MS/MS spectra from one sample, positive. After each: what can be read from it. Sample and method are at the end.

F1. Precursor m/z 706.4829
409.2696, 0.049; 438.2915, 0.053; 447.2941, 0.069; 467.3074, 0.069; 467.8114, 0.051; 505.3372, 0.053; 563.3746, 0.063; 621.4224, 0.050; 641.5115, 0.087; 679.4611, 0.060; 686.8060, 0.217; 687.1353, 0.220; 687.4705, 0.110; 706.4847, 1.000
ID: Ion formula probably C40H69NO7P+. This scan alone may not settle the call. Elutes at 12.0 min.

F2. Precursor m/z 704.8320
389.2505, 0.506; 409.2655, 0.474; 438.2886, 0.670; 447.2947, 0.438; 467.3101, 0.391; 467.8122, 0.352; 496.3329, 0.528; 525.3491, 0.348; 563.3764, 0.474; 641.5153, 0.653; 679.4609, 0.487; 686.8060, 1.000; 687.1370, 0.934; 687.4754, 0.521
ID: Unknown. Elutes at 12.0 min.

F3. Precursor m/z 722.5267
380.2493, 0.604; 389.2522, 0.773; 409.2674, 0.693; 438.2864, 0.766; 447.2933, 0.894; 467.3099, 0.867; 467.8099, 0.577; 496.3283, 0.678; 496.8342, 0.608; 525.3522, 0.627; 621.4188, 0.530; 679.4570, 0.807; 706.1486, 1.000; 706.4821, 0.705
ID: Not annotated. Elutes at 12.3 min.

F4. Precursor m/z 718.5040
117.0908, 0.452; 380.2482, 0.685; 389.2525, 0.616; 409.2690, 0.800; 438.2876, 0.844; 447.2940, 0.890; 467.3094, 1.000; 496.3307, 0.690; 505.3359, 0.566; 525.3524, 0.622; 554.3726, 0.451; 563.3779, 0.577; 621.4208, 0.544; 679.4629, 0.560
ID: Not annotated. Elutes at 12.4 min.

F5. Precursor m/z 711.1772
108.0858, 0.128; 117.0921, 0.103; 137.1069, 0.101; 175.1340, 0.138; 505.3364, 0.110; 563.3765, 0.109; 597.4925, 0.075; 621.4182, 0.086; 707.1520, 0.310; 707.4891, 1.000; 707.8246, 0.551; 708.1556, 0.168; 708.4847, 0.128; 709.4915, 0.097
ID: Low-mass fragments fit 137.1069 C8H13N2+, 117.0921 C6H13O2+. Elutes at 12.4 min.

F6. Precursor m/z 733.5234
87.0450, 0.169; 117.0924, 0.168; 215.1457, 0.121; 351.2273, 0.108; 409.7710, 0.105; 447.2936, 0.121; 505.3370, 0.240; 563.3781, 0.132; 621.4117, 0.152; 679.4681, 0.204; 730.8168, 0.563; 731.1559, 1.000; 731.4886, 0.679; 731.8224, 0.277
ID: Low-mass fragments fit 87.0450 C4H7O2+. Elutes at 12.5 min.

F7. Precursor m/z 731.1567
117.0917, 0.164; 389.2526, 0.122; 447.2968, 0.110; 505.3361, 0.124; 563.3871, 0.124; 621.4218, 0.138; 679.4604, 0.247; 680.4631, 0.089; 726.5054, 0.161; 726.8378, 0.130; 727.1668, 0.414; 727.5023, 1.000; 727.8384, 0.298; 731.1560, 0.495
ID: Low-mass fragments fit 117.0917 C6H13O2+. Elutes at 12.5 min.

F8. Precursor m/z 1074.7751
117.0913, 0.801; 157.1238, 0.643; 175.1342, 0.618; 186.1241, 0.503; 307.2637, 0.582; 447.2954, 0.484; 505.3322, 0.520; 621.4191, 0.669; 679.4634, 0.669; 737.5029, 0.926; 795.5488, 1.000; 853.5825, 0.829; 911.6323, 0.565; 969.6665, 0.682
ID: Low-mass fragments fit 157.1238 C9H17O2+. Elutes at 12.6 min.

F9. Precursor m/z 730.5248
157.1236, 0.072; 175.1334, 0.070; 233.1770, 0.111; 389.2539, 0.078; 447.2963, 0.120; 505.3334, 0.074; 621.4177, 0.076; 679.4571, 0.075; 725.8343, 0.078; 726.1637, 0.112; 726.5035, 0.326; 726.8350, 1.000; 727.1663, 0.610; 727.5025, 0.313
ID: Low-mass fragments fit 157.1236 C9H17O2+. Elutes at 12.8 min.

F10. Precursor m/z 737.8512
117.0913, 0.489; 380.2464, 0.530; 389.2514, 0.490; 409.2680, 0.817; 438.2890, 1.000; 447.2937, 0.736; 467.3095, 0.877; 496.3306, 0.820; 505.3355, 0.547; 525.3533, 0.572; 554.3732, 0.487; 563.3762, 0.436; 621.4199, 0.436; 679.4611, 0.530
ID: No annotation. Elutes at 12.9 min.

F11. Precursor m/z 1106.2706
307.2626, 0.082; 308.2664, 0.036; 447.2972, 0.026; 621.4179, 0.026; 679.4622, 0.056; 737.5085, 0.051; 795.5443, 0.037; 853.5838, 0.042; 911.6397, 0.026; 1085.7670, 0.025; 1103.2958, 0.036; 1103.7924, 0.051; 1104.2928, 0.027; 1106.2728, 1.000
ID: Not annotated. Elutes at 12.9 min.

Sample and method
Source given for the study: food metagenome
Mass spectrometer: maXis
Study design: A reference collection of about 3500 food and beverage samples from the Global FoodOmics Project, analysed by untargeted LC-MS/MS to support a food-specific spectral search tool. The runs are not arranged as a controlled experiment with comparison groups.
Extract: ethanol
Method: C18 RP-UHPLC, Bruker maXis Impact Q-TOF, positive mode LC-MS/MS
Material: food and beverage
Study: Global Foodomics dataset 3500
